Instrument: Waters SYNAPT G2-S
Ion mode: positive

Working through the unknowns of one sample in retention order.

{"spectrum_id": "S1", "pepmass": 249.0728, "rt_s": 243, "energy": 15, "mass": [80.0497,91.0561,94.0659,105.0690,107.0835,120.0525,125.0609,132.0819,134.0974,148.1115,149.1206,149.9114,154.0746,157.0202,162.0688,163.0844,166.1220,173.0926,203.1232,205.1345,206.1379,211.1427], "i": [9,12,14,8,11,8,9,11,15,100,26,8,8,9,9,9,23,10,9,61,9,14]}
By mass alone: 105.0690 C8H9+.

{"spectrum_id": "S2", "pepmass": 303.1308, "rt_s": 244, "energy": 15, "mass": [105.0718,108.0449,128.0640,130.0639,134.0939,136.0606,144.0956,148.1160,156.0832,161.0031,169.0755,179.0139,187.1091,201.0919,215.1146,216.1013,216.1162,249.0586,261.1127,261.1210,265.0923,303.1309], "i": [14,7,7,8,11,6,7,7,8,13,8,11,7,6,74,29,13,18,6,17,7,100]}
Neutral losses: C2H2O to 261.1210. By mass alone: 108.0449 C6H6NO+.

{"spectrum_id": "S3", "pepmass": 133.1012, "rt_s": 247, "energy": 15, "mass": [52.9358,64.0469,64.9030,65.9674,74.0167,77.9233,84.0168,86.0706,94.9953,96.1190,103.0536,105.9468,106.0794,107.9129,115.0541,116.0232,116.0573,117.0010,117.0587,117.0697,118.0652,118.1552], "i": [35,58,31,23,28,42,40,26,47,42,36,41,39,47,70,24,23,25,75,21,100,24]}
Composition C10H13+; not identified further. May be an in-source fragment. Some main peaks are unassigned, so the spectrum may be mixed.

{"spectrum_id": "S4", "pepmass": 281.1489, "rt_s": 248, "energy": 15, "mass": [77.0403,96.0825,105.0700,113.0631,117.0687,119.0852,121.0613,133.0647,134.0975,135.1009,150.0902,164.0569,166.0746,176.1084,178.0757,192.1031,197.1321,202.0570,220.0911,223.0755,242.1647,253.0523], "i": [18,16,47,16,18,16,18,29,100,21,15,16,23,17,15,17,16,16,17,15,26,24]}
By mass alone: 119.0852 C9H11+, 105.0700 C8H9+.

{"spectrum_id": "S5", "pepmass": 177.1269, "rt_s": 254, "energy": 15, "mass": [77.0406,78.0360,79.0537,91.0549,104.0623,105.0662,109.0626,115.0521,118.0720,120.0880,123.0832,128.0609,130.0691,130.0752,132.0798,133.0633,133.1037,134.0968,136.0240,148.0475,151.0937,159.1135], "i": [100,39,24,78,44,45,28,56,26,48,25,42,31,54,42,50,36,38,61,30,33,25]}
Ion formula probably C12H17O+. Some main peaks are unassigned, so the spectrum may be mixed.

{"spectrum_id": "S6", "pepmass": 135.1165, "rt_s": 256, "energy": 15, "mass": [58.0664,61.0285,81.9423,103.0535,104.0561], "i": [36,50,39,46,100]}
Ion formula probably C10H15+. Some main peaks are unassigned, so the spectrum may be mixed.

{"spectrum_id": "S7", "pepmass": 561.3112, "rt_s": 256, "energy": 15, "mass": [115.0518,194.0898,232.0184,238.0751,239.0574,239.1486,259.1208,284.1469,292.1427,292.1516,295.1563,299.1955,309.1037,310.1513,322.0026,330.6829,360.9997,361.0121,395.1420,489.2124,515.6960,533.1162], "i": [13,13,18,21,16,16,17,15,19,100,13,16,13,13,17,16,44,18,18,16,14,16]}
Likely formula C14H23NO4 ([2M+Na]+, ion C28H46N2NaO8+). This ion alone may not settle the call.

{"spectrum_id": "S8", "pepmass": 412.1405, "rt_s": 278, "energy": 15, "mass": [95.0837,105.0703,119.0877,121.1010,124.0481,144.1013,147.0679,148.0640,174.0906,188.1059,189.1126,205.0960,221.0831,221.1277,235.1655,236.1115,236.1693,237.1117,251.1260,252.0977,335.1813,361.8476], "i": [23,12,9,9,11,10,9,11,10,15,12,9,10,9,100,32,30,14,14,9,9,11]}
Neutral losses: C6H8O6 to 236.1115. By mass alone: 121.1010 C9H13+, 105.0703 C8H9+.
